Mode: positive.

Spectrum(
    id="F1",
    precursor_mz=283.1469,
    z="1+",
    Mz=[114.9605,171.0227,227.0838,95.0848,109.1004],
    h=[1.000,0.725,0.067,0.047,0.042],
    annotation=["H4O3PS+ loss of C12H24","C4H12O3PS+ loss of C8H16","","C7H11+ loss of C5H17O3PS","C8H13+ loss of C4H15O3PS"]
)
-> Ion C12H28O3PS+, likely [M+H]+ of C12H27O3PS; structure open. Confidence 0.89. Retention 10.4 min.

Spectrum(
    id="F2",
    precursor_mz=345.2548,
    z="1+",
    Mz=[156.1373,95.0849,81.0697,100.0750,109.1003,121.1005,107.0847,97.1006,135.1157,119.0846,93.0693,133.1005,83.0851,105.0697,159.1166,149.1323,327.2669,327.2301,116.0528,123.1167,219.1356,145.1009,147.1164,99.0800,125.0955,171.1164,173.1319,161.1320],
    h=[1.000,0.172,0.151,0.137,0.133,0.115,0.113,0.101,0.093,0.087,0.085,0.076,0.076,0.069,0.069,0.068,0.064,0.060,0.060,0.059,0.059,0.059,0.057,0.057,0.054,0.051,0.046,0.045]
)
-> Small ions: 156.1373 C9H18NO+, 135.1157 C10H15+, 133.1005 C10H13+, 125.0955 C8H13O+, 121.1005 C9H13+, 119.0846 C9H11+, 109.1003 C8H13+, 107.0847 C8H11+, 100.0750 C5H10NO+, 99.0800 C6H11O+, 97.1006 C7H13+, 95.0849 C7H11+, 93.0693 C7H9+, 83.0851 C6H11+, 81.0697 C6H9+. Retention 11.0 min.

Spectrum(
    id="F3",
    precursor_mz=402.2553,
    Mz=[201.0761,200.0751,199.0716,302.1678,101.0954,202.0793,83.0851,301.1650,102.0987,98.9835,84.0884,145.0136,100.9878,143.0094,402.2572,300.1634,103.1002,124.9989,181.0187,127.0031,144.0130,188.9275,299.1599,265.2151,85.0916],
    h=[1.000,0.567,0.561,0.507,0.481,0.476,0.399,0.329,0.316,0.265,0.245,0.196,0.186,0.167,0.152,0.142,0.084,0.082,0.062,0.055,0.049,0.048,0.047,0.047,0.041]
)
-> Small ions: 101.0954 C6H13O+, 83.0851 C6H11+. Retention 10.3 min.

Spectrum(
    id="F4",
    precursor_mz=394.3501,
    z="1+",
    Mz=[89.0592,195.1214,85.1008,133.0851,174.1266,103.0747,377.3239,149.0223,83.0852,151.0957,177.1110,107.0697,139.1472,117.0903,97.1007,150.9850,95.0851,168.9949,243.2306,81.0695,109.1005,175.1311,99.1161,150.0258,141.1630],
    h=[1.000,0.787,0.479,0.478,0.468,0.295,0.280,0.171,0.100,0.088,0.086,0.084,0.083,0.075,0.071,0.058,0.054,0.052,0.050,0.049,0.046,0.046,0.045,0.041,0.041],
    annotation=["","C8H19O5+ loss of C13H29N","C6H13+","","","C5H11O2+","C21H45O5+ loss of NH3","","C6H11+","C6H15O4+","","C4H11O3+","C10H19+","C6H13O2+","C7H13+","","C7H11+","","","C6H9+","C8H13+","","C7H15+","","C10H21+"]
)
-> Ion C21H48NO5+, likely [M+NH4]+ of C21H44O5; structure open. Likely class: Organooxygen compounds. A better scan would help confirm this. Confidence 0.91. Retention 10.9 min.
Possible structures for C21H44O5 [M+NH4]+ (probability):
- 2-[2-[2-(2-tridecoxyethoxy)ethoxy]ethoxy]ethanol, CCCCCCCCCCCCCOCCOCCOCCOCCO 0.12
- 2-[2-[2-(2-tridecan-7-yloxyethoxy)ethoxy]ethoxy]ethanol, CCCCCCC(CCCCCC)OCCOCCOCCOCCO 0.06
- CCCCCCCCCCCC(C)OCCOCCOCCOCCO (in silico) 0.04
- something else 0.78

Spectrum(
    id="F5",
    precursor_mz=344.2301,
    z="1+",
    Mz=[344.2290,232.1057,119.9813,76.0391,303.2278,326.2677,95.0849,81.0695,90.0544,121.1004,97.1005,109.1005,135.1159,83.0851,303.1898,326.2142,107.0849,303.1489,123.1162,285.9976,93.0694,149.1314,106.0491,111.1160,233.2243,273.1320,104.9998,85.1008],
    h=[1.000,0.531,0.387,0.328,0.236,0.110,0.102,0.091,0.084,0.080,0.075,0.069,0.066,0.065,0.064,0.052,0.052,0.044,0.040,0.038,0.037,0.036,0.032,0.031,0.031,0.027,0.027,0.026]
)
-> Small ions: 149.1314 C11H17+, 135.1159 C10H15+, 123.1162 C9H15+, 121.1004 C9H13+, 111.1160 C8H15+, 109.1005 C8H13+, 107.0849 C8H11+, 106.0491 C3H8NO3+, 97.1005 C7H13+, 95.0849 C7H11+, 93.0694 C7H9+, 90.0544 C3H8NO2+, 83.0851 C6H11+, 81.0695 C6H9+, 76.0391 C2H6NO2+. Retention 10.6 min.

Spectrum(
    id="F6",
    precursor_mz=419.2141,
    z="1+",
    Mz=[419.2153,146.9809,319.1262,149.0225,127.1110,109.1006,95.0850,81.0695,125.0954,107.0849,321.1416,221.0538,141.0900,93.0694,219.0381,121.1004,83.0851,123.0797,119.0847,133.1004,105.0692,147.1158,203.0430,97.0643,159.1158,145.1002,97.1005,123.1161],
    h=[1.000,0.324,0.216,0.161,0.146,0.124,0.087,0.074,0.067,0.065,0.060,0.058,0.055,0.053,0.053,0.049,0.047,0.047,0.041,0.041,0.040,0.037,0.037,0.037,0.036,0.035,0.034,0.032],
    annotation=["precursor","C2H5NaO4P+","C12H25NaO6P+ loss of C6H12O","C8H5O3+","C8H15O+","C8H13+","C7H11+","C6H9+","C8H13O+","C8H11+","C12H27NaO6P+ loss of C6H10O","C6H15NaO5P+ loss of C12H22O2","C8H13O2+","C7H9+","C6H13NaO5P+","C9H13+","C6H11+","C8H11O+","C9H11+","C10H13+","C8H9+","C11H15+","C6H13NaO4P+","C6H9O+","C12H15+","C11H13+","C7H13+","C9H15+"]
)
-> Ion formula probably C18H37NaO7P+. Confidence 0.69. Retention 10.1 min.

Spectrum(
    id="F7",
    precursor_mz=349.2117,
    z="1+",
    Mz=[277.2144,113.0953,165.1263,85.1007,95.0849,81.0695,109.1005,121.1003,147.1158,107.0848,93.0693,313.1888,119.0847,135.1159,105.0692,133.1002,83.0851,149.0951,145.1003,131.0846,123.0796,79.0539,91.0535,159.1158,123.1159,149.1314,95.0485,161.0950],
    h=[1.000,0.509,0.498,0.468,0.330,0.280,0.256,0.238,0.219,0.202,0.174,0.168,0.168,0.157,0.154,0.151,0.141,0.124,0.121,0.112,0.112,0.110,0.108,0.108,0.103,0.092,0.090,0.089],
    annotation=["C18H29O2+ loss of CH5KO","C7H13O+","C11H17O+ loss of C8H17KO2","C6H13+","C7H11+","C6H9+","C8H13+","C9H13+","C11H15+","C8H11+","C7H9+","","C9H11+","C10H15+","C8H9+","C10H13+","C6H11+","C10H13O+","C11H13+","C10H11+","C8H11O+","C6H7+","C7H7+","C12H15+ loss of C7H19KO3","C9H15+","C11H17+","C6H7O+","C11H13O+ loss of C8H21KO2"]
)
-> Ion formula probably C19H34KO3+. Another ion of the same compound would help confirm this. Confidence 0.75. Retention 10.2 min.

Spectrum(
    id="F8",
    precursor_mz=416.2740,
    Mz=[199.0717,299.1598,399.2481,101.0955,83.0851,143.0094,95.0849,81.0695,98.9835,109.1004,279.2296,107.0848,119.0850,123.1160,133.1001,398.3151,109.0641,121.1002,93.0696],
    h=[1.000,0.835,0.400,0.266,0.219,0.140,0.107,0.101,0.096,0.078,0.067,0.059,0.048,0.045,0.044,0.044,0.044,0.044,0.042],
    annotation=["C6H16O5P+","C12H28O6P+ loss of C6H15NO","C18H40O7P+ loss of NH3","C6H13O+","C6H11+","C2H8O5P+","C7H11+","C6H9+","H4O4P+","C8H13+","","C8H11+","C9H11+","C9H15+","C10H13+","","C7H9O+","C9H13+","C7H9+"]
)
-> [M+NH4]+ of C18H39O7P; probably Tri(butoxyethyl)phosphate, CCCCOCCOP(=O)(OCCOCCCC)OCCOCCCC or a near isomer. Confidence 0.89. Retention 10.3 min.
Possible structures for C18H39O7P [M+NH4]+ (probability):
- Tri(butoxyethyl)phosphate, CCCCOCCOP(=O)(OCCOCCCC)OCCOCCCC 0.41
- tris[2-(2-methylpropoxy)ethyl] phosphate, CC(C)COCCOP(=O)(OCCOCC(C)C)OCCOCC(C)C 0.05
- something else 0.54

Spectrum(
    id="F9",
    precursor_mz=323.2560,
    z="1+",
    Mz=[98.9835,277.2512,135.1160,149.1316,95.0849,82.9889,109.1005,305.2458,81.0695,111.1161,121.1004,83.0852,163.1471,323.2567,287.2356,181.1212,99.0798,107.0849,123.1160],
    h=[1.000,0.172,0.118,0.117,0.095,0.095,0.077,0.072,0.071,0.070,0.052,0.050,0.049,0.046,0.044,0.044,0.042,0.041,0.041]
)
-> The ion is C20H35O3+. Some main peaks are unassigned, so the spectrum may be mixed. Retention 10.0 min.

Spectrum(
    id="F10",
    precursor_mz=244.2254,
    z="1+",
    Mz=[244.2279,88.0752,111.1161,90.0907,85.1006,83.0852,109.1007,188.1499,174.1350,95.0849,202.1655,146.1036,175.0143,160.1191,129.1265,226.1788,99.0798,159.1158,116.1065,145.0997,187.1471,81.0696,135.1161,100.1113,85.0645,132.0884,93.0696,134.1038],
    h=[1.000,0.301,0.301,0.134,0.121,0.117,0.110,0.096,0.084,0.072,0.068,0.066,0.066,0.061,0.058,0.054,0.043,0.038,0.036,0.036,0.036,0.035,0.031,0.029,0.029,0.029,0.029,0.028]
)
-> Tentative formulas, best first: C14H30NO2+ (score 0.38, explains 58%). Small ions: 129.1265 C8H17O+, 116.1065 C6H14NO+, 111.1161 C8H15+, 100.1113 C6H14N+, 99.0798 C6H11O+, 90.0907 C4H12NO+, 88.0752 C4H10NO+, 85.1006 C6H13+, 85.0645 C5H9O+, 83.0852 C6H11+. Retention 10.8 min.

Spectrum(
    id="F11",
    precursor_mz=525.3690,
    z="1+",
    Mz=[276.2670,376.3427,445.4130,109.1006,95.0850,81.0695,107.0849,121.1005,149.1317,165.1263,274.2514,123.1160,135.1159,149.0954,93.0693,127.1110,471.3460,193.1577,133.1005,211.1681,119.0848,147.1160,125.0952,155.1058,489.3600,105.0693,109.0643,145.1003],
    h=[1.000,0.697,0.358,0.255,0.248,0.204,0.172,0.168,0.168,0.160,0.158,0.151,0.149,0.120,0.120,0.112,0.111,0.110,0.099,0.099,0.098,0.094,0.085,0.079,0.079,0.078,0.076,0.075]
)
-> Tentative formulas, best first: C29H53N2O4S+ (score 0.20, explains 100%). Precursor loses SO3 to 445.4130. Small ions: 165.1263 C11H17O+, 155.1058 C9H15O2+, 149.1317 C11H17+, 149.0954 C10H13O+, 147.1160 C11H15+, 145.1003 C11H13+, 135.1159 C10H15+, 133.1005 C10H13+, 127.1110 C8H15O+, 125.0952 C8H13O+, 123.1160 C9H15+, 121.1005 C9H13+, 119.0848 C9H11+, 109.1006 C8H13+, 109.0643 C7H9O+, 107.0849 C8H11+, 105.0693 C8H9+, 95.0850 C7H11+, 93.0693 C7H9+, 81.0695 C6H9+. Retention 10.1 min.

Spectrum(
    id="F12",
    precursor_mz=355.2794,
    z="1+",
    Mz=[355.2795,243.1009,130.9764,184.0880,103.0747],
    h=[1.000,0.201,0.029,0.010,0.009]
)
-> The ion is C19H40NaO4+. Another ion of the same compound would help confirm this. Retention 10.8 min.

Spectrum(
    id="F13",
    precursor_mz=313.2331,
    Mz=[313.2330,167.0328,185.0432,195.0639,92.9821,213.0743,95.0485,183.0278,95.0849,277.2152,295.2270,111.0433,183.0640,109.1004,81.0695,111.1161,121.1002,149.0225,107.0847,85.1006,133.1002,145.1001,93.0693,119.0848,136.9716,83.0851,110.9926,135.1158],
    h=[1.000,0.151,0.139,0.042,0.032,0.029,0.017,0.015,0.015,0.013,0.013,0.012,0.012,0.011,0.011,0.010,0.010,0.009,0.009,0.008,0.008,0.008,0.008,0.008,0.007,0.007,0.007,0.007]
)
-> The ion is C16H34NaO4+. Another ion of the same compound would help confirm this. Retention 10.0 min.

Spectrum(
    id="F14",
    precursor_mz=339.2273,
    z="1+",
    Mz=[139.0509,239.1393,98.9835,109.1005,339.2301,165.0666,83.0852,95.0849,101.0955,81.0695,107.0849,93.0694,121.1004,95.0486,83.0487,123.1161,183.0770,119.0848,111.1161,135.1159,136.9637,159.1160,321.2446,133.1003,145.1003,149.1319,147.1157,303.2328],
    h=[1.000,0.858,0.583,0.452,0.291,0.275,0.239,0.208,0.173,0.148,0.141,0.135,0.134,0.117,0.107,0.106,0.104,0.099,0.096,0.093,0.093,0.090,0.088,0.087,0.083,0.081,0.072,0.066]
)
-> Tentative formulas, best first: C16H36O5P+ (score 0.11, explains 97%). Small ions: 159.1160 C12H15+, 149.1319 C11H17+, 147.1157 C11H15+, 145.1003 C11H13+, 135.1159 C10H15+, 133.1003 C10H13+, 123.1161 C9H15+, 121.1004 C9H13+, 119.0848 C9H11+, 111.1161 C8H15+, 109.1005 C8H13+, 107.0849 C8H11+, 101.0955 C6H13O+, 95.0849 C7H11+, 95.0486 C6H7O+, 93.0694 C7H9+, 83.0852 C6H11+, 83.0487 C5H7O+, 81.0695 C6H9+. Retention 10.0 min.

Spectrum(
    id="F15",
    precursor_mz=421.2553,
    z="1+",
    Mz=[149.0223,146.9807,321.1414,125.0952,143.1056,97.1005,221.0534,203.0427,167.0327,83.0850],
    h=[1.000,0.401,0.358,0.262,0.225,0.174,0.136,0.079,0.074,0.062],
    annotation=["C8H5O3+","","","C8H13O+","C8H15O2+","C7H13+","","","C8H7O4+","C6H11+"]
)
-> Ion C24H37O6+, likely [M+H]+ of C24H36O6; structure open. Confidence 0.81. Retention 10.7 min.

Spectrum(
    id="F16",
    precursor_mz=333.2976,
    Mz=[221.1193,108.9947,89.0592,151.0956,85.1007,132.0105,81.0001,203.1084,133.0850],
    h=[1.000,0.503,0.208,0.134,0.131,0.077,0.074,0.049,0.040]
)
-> Ion formula probably C19H41O4+. Some main peaks are unassigned, so the spectrum may be mixed. Retention 10.8 min.

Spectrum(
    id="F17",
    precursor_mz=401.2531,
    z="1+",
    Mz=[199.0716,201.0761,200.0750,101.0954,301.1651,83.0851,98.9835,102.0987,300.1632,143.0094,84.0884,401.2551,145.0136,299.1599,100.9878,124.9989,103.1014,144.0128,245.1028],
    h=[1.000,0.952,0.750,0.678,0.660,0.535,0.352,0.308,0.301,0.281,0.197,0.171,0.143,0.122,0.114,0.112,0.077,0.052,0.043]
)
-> Small ions: 101.0954 C6H13O+, 83.0851 C6H11+. Retention 10.3 min.

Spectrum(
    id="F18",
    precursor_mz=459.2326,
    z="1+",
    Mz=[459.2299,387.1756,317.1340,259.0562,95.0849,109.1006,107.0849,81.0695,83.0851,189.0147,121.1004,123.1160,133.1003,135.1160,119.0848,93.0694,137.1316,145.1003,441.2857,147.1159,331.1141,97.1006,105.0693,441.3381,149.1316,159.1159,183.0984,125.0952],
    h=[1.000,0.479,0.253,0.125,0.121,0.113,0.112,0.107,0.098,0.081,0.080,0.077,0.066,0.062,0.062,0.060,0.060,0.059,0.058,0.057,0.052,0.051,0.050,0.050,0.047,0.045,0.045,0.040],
    annotation=["precursor","C20H28NaO6+ loss of C4H8O","C16H22NaO5+ loss of C8H14O2","C12H12NaO5+","C7H11+","C8H13+","C8H11+","C6H9+","C6H11+","C8H6NaO4+","C9H13+","C9H15+","C10H13+","C10H15+","C9H11+","C7H9+","C10H17+","C11H13+","","C11H15+","","C7H13+","C8H9+","","C11H17+","C12H15+","C8H16NaO3+","C8H13O+"]
)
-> Ion C24H36NaO7+, likely [M+Na]+ of C24H36O7; structure open. Confidence 0.79. Retention 10.0 min.

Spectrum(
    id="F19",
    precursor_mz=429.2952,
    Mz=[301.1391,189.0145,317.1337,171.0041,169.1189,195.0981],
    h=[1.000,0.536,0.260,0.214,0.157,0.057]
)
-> Tentative formulas, best first: C25H42NaO4+ (score 0.17, explains 82%). Retention 10.9 min.

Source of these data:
Source given for the study: environmental samples
Mass spectrometer: Q Exactive
Sample: bloom: 2; time: time point A; material: sea spray aerosol; setting: BEAST 2018 mesocosm experiment
Title: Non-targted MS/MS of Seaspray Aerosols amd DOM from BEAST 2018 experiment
Tags: DOM, Seaspray, Aerosol
